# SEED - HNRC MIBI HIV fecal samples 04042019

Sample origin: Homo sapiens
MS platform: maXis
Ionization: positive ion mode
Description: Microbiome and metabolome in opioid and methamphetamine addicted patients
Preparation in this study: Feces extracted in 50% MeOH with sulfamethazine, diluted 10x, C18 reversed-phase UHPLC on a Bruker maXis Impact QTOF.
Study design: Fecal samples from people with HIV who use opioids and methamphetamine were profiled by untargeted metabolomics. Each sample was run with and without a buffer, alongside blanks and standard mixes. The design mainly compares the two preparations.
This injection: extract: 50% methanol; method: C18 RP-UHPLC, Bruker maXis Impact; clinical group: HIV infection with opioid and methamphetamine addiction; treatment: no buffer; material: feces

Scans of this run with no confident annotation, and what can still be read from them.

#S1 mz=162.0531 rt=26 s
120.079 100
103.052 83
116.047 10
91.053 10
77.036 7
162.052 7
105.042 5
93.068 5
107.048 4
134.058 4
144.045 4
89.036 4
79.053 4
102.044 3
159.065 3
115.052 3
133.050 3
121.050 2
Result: Likely formula C9H7NO2 ([M+H]+, ion C9H8NO2+). Much of the strong signal is not assigned to this ion.

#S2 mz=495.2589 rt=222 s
399.216 100
441.225 25 C26H33O6+ (loss of 3 H2O)
381.205 24
353.206 24 C23H29O3+
400.218 23
371.221 22
459.237 22
417.224 21 C24H33O6+ (loss of C2H6O3)
335.195 21 C23H27O2+
197.130 20 C15H17+
363.196 20 C17H31O8+
369.202 18 C23H29O4+
311.197 17 C21H27O2+
259.136 16
231.137 16 C15H19O2+
325.214 15 C22H29O2+
263.140 15 C19H19O+
189.090 14 C12H13O2+
Result: Ion formula probably C26H39O9+. Estimated probability 0.54.

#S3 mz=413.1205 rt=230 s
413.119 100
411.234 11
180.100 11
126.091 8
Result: Ion formula C20H22NaO8+; adduct and structure open. Another ion of the same compound would help confirm this.

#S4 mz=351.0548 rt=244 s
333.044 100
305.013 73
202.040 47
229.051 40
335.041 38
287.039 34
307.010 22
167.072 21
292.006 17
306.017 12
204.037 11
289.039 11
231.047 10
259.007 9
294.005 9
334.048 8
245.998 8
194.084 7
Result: Precursor loses H2O to 333.044, C2H6O to 305.013.

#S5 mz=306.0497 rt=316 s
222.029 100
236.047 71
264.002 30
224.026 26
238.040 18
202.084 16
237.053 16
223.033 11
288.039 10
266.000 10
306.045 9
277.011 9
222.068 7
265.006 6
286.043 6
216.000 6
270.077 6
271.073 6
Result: Precursor loses H2O to 288.039, C3H6 to 264.002.

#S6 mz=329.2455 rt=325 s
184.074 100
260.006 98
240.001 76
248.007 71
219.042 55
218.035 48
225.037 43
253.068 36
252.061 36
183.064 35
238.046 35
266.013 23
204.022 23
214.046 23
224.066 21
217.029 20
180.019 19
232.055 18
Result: No confident match or formula.

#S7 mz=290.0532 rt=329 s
206.035 100 C11H9ClNO+ (loss of C2H3F3)
220.050 83 C12H11ClNO+ (loss of CHF3)
248.007 76 C10H6ClF3NO+ (loss of C3H6)
208.032 26
240.058 25 C12H9F3NO+ (loss of CH3Cl)
250.005 22
221.055 21
222.048 19
186.088 16 C12H12NO+
228.002 15 C10H5ClF2NO+ (loss of C3H7F)
226.081 14 C12H11F3N+ (loss of CHClO)
255.085 14
270.047 14 C13H11ClF2NO+ (loss of HF)
207.039 13
201.037 9
290.053 9 C13H12ClF3NO+ (precursor)
215.071 8
193.027 8
Result: Likely formula C13H11ClF3NO ([M+H]+, ion C13H12ClF3NO+). Estimated probability 0.82.

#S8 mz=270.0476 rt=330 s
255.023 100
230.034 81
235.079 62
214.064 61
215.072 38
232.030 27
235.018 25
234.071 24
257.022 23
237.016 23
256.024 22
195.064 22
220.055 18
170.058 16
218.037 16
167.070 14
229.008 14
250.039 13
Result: Likely formula C13H10ClF2NO ([M+H]+, ion C13H11ClF2NO+).

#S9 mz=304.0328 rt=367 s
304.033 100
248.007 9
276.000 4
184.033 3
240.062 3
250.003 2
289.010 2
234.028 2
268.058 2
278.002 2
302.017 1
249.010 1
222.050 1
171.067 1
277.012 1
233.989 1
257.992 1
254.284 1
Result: Reads as metal adduct ion. Estimated probability 0.67.

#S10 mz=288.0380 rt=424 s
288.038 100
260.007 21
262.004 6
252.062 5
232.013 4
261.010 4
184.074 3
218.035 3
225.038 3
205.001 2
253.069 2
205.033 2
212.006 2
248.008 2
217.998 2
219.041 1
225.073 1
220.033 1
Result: Formula candidates: C13H10ClF3NO+, score 0.09. Precursor loses C2H4 to 260.007.

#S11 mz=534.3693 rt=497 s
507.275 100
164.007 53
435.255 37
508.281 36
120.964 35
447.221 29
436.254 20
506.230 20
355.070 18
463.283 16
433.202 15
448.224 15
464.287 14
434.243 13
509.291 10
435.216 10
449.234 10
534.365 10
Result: Ion formula probably C29H54NNaO4P+. This scan alone may not settle the call. Much of the strong signal is not assigned to this ion.

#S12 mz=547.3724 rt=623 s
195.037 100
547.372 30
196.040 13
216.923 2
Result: Formula candidates: C33H56O2PS+, score 0.15.

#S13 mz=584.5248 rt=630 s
524.504 100
270.278 89 C17H36NO+
252.266 69 C17H34N+
525.506 40
272.255 24 C16H34NO2+
506.491 23 C33H64NO2+ (loss of C2H6O3)
271.283 21
566.517 17
240.267 13 C16H34N+
526.516 10 C33H68NO3+ (loss of C2H2O2)
581.363 10
567.523 9
253.274 9
507.498 9
525.385 6
254.252 5
111.113 5
568.518 5
Result: Likely formula C35H69NO5 ([M+H]+, ion C35H70NO5+). This scan alone may not settle the call. Estimated probability 0.92.

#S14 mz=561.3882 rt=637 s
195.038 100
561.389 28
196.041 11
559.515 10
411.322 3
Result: Formula candidates: C30H58O7P+, score 0.20.

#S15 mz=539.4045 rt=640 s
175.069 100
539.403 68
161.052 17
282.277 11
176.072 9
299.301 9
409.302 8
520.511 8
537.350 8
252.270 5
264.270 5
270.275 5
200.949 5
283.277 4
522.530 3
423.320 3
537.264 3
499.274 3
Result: Formula candidates: C30H55N2O6+, score 0.21.
